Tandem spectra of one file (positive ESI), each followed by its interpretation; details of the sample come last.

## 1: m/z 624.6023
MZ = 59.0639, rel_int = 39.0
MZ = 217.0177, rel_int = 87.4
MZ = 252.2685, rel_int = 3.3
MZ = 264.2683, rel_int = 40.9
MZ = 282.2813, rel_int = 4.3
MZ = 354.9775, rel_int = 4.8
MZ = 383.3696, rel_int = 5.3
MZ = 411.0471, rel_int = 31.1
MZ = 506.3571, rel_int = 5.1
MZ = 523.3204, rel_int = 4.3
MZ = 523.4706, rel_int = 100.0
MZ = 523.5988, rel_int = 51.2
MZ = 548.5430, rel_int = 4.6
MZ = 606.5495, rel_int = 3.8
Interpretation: Likely inorganic or metal-containing ion. A better scan would help confirm this. Confidence 0.78. Elutes at 445 s.

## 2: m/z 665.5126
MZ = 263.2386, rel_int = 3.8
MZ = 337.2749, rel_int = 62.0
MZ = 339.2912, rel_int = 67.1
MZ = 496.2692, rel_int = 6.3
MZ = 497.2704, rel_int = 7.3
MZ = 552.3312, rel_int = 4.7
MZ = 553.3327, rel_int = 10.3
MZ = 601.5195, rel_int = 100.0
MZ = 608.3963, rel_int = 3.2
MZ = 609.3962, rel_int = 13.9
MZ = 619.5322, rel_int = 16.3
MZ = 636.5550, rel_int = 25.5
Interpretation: Composition C41H70NaO5+; not identified further. This ion alone may not settle the call. Elutes at 458 s.

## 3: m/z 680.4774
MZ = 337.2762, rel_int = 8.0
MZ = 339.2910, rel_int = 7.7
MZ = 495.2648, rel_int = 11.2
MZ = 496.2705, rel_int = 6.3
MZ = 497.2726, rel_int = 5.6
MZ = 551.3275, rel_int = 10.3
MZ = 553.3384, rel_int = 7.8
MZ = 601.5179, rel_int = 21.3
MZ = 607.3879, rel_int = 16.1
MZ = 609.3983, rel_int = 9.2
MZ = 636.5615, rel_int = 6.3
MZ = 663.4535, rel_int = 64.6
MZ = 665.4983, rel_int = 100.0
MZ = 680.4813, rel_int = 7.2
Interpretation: Best ion formula, uncertain: C42H67NO4P+. A better scan would help confirm this. Elutes at 458 s.

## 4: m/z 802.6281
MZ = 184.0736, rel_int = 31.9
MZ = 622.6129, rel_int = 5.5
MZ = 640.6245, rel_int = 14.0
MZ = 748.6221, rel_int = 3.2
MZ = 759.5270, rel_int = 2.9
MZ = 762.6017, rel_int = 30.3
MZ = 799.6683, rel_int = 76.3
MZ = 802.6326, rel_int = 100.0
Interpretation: Best ion formula, uncertain: C45H89NO8P+. A better scan would help confirm this. Elutes at 459 s.

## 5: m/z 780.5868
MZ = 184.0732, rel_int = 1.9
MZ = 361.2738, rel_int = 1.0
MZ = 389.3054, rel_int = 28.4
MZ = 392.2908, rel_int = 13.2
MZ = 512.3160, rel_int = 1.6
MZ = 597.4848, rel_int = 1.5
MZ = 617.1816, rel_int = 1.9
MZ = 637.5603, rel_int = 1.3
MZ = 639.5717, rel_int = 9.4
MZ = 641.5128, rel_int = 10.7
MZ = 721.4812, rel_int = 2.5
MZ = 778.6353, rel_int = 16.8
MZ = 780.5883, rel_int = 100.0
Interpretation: Best ion formula, uncertain: C45H83NO7P+. Elutes at 461 s.

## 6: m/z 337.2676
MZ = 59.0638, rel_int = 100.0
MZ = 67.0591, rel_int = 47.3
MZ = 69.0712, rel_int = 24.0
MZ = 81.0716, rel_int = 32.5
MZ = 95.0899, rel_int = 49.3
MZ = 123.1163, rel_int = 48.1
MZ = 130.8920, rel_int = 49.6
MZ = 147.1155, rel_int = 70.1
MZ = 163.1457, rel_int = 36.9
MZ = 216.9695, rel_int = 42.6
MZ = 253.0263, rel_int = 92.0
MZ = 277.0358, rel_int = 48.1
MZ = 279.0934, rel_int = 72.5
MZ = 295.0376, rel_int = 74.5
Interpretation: No confident match or formula. Elutes at 462 s.

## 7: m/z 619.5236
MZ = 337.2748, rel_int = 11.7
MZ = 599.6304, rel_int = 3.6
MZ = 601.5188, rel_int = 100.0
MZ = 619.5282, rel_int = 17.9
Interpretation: Candidate ion formulas, none certain: C34H71N2O7+ 0.10. Elutes at 462 s.

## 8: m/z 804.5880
MZ = 184.0740, rel_int = 27.6, annotation = C5H15NO4P+
MZ = 385.2748, rel_int = 25.2, annotation = C25H37O3+
MZ = 420.3246, rel_int = 11.6, annotation = C22H47NO4P+
MZ = 663.5728, rel_int = 6.3, annotation = C45H75O3+
MZ = 761.5485, rel_int = 2.3, annotation = C45H78O7P+ (C2H5N lost)
MZ = 769.6642, rel_int = 1.5
MZ = 787.5988, rel_int = 2.2
MZ = 787.6706, rel_int = 44.7
MZ = 804.5911, rel_int = 100.0, annotation = C47H83NO7P+ precursor
Interpretation: Composition C47H83NO7P+; not identified further. Class: Glycerophospholipids. Confidence 0.94. Elutes at 463 s.

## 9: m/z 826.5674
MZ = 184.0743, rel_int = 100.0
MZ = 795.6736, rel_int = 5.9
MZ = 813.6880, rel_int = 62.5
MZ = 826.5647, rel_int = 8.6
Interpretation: Best ion formula, uncertain: C47H82NNaO7P+. This ion alone may not settle the call. Confidence 0.79. Elutes at 464 s.

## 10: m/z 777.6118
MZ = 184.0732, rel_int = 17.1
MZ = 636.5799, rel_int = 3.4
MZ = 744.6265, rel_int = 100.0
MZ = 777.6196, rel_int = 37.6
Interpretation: Best ion formula, uncertain: C42H86N2O8P+. Elutes at 465 s.

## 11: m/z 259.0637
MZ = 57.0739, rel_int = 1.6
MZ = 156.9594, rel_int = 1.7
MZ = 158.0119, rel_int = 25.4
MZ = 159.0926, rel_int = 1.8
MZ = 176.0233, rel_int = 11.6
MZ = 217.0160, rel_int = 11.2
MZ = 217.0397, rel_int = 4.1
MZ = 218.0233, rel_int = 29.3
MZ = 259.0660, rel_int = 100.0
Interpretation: Reads as iron adduct ion (FeC13H17NO+). Confidence 0.67. Elutes at 470 s.

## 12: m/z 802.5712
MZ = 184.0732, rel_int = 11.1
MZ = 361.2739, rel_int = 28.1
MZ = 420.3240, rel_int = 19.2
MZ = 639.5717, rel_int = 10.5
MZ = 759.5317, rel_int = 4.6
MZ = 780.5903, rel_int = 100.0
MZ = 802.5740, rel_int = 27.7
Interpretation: Composition C45H82NNaO7P+; not identified further. This ion alone may not settle the call. Elutes at 470 s.

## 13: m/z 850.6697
MZ = 184.0733, rel_int = 12.6, annotation = C5H15NO4P+
MZ = 656.1708, rel_int = 1.1
MZ = 791.5919, rel_int = 0.6
MZ = 792.6446, rel_int = 0.8
MZ = 824.6530, rel_int = 4.5, annotation = C48H91NO7P+ (C2H2 lost)
MZ = 832.1876, rel_int = 4.6
MZ = 832.5867, rel_int = 1.9
MZ = 832.6650, rel_int = 15.1, annotation = C50H91NO6P+ (H2O lost)
MZ = 847.9697, rel_int = 0.6
MZ = 850.6678, rel_int = 100.0, annotation = C50H93NO7P+ precursor
Interpretation: C50H93NO7P+; most likely C50H92NO7P as [M+H]+. No structure assigned. Confidence 0.76. Elutes at 472 s.

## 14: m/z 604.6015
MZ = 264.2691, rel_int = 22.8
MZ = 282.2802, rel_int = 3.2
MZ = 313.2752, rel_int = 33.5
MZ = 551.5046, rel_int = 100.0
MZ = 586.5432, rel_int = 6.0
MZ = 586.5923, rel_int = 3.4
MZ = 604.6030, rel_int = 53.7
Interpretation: Best ion formula, uncertain: C40H78NO2+. This ion alone may not settle the call. Elutes at 473 s.

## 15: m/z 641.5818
MZ = 252.2696, rel_int = 3.0, annotation = C17H34N+
MZ = 264.2691, rel_int = 30.7, annotation = C18H34N+
MZ = 282.2801, rel_int = 4.1, annotation = C18H36NO+
MZ = 313.2748, rel_int = 7.6, annotation = C19H37O3+
MZ = 551.5044, rel_int = 46.7, annotation = C35H67O4+ (C3H10N2O lost)
MZ = 586.5417, rel_int = 2.3, annotation = C35H72NO5+ (C3H5N lost)
MZ = 586.5905, rel_int = 5.4
MZ = 604.6037, rel_int = 45.7
MZ = 641.5873, rel_int = 100.0, annotation = C38H77N2O5+ precursor
Interpretation: Best ion formula, uncertain: C38H77N2O5+. Confidence 0.76. Elutes at 473 s.
Ranked candidates for C38H73NO5 [M+NH4]+: CCCCCCCCCCCCCC=CC(O)C(COC(=O)CO)NC(=O)CCCCCCCCCCCCCCCCC, p=0.13 | CCCCCCCCCCCCCC=CC(O)C(COC(=O)CCC(=O)O)NCCCCCCCCCCCCCCCC, p=0.07 | none of these, p=0.80

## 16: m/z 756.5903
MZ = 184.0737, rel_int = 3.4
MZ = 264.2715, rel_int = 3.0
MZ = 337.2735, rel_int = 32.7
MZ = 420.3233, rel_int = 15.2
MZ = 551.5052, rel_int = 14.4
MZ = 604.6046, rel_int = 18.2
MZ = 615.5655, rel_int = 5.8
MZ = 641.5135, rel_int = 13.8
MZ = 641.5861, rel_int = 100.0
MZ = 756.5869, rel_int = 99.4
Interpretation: Candidate ion formulas, none certain: C43H83NO7P+ 0.88. Top candidate: [M+H]+ of C43H82NO7P. Assuming C43H83NO7P+: assigned ions: 604.6046 C40H78NO2+, 551.5052 C35H67O4+, 420.3233 C22H47NO4P+, 337.2735 C21H37O3+. Elutes at 473 s.

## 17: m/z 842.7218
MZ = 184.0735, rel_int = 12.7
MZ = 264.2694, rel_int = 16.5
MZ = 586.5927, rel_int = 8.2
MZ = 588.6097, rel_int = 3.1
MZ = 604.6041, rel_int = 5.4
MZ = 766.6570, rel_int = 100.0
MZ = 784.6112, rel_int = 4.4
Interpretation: Best ion formula, uncertain: C53H96NO6+. A better scan would help confirm this. Elutes at 474 s.

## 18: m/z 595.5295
MZ = 313.2742, rel_int = 32.5, annotation = C19H37O3+
MZ = 339.2896, rel_int = 25.4, annotation = C21H39O3+
MZ = 577.5196, rel_int = 69.1, annotation = C37H69O4+ (H2O lost)
MZ = 591.4960, rel_int = 100.0
MZ = 595.5291, rel_int = 31.5, annotation = C37H71O5+ precursor
Interpretation: Composition C37H71O5+; not identified further. Class: Glycerolipids. Confidence 1.00. Elutes at 475 s.

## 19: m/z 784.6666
MZ = 184.0733, rel_int = 19.7, annotation = C9H12O4+•
MZ = 264.2685, rel_int = 4.1, annotation = C18H34N+
MZ = 604.6008, rel_int = 10.6
MZ = 617.5095, rel_int = 6.9
MZ = 641.5865, rel_int = 46.6, annotation = C43H77O3+
MZ = 643.6008, rel_int = 48.1, annotation = C43H79O3+
MZ = 723.4929, rel_int = 3.5
MZ = 766.6555, rel_int = 20.6, annotation = C46H88NO7+ (H2O lost)
MZ = 782.5862, rel_int = 100.0
Interpretation: Composition C46H90NO8+; not identified further. Confidence 0.91. Elutes at 476 s.

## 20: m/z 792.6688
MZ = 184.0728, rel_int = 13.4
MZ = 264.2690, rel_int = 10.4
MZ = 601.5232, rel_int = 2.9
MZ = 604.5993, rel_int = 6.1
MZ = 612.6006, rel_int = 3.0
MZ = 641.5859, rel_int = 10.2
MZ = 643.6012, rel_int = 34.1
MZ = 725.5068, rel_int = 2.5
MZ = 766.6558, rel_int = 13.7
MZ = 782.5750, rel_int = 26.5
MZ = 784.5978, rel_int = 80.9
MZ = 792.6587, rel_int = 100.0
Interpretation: Best ion formula, uncertain: C48H90NO7+. Elutes at 476 s.

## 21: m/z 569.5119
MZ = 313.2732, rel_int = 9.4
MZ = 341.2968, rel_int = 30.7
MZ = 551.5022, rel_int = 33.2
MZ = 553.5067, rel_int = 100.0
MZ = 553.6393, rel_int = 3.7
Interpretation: Best ion formula, uncertain: C35H69O5+. Much of the strong signal is not assigned to this ion. Elutes at 477 s.

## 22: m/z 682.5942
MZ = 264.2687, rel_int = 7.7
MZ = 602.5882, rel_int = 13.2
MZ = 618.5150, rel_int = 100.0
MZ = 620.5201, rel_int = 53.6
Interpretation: Likely inorganic or metal-containing ion. Confidence 0.65. Elutes at 478 s.

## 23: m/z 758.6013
MZ = 184.0734, rel_int = 63.7, annotation = C5H15NO4P+
MZ = 339.2218, rel_int = 3.1
MZ = 579.5371, rel_int = 5.6, annotation = C37H71O4+
MZ = 601.5139, rel_int = 5.0
MZ = 617.5060, rel_int = 28.1
MZ = 617.5858, rel_int = 80.5, annotation = C41H77O3+
MZ = 618.5139, rel_int = 10.2
MZ = 620.5267, rel_int = 7.1
MZ = 633.4733, rel_int = 8.9
MZ = 657.1781, rel_int = 3.0
MZ = 693.4943, rel_int = 15.7
MZ = 693.5577, rel_int = 100.0, annotation = C42H78O5P+ (CH7NO2 lost)
MZ = 699.4951, rel_int = 33.7
Interpretation: Best ion formula, uncertain: C43H85NO7P+. A better scan would help confirm this. Confidence 0.70. Elutes at 479 s.

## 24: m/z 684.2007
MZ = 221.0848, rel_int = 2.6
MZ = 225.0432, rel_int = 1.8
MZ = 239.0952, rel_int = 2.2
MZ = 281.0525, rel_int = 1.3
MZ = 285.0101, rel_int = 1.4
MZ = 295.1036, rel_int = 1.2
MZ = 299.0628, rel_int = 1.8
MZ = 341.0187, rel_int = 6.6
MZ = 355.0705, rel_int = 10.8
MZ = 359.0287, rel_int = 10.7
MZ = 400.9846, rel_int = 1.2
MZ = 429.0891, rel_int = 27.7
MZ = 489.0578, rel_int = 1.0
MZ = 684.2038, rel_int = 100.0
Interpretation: Likely siloxane background ion. Confidence 0.95. Elutes at 485 s.

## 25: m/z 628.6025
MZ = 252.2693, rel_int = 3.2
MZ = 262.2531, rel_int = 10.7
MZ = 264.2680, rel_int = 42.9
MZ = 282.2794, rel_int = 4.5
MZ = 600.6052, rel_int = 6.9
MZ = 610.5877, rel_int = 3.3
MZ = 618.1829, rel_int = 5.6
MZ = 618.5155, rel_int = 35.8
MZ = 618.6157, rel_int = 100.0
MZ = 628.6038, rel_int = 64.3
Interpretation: Composition C42H78NO2+; not identified further. A better scan would help confirm this. Much of the strong signal is not assigned to this ion. Elutes at 487 s.

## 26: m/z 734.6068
MZ = 184.0733, rel_int = 6.7, annotation = C5H15NO4P+
MZ = 337.2763, rel_int = 4.8, annotation = C21H37O3+
MZ = 339.2909, rel_int = 7.9, annotation = C21H39O3+
MZ = 365.3080, rel_int = 4.7, annotation = C23H41O3+
MZ = 367.3220, rel_int = 7.1, annotation = C23H43O3+
MZ = 369.3527, rel_int = 7.1, annotation = C27H45+
MZ = 593.5886, rel_int = 99.7, annotation = C39H77O3+
MZ = 616.1746, rel_int = 3.6
MZ = 629.5521, rel_int = 25.0, annotation = C41H73O4+
MZ = 647.5604, rel_int = 10.1
MZ = 664.4619, rel_int = 5.6
MZ = 664.6004, rel_int = 38.8, annotation = C38H83NO5P+ (C3H2O2 lost)
MZ = 734.6051, rel_int = 100.0, annotation = C41H85NO7P+ precursor
Interpretation: Best ion formula, uncertain: C41H85NO7P+. Class: Glycerophospholipids. Confidence 0.73. Elutes at 491 s.

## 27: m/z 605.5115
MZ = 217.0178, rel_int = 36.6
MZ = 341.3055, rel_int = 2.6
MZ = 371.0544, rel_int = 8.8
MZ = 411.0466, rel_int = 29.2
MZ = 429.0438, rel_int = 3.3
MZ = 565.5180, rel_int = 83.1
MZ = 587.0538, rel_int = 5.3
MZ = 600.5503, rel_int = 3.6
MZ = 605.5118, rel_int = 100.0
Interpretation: Best ion formula, uncertain: C36H70NaO5+. Elutes at 493 s.

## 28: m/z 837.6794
MZ = 184.0744, rel_int = 1.1
MZ = 654.6163, rel_int = 12.6, annotation = C42H81NNaO2+
MZ = 778.6091, rel_int = 25.7, annotation = C44H86NNaO6P+ (C3H9N lost)
MZ = 815.6997, rel_int = 2.4
MZ = 835.0298, rel_int = 1.2
MZ = 837.6807, rel_int = 100.0, annotation = C47H95N2NaO6P+ precursor
Interpretation: C47H95N2NaO6P+; most likely C47H95N2O6P as [M+Na]+. No structure assigned. Confidence 0.90. Elutes at 496 s.

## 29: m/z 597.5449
MZ = 313.2750, rel_int = 11.5, annotation = C19H37O3+
MZ = 341.3063, rel_int = 12.5, annotation = C21H41O3+
MZ = 579.5346, rel_int = 100.0, annotation = C37H71O4+ (H2O lost)
Interpretation: Best ion formula, uncertain: C37H73O5+. Elutes at 503 s.

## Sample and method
Species: Mus musculus
Treatment: control diet (maternal)
Method: QTOF positive mode
Time: 10.5 months of age
Material: plasma
Project: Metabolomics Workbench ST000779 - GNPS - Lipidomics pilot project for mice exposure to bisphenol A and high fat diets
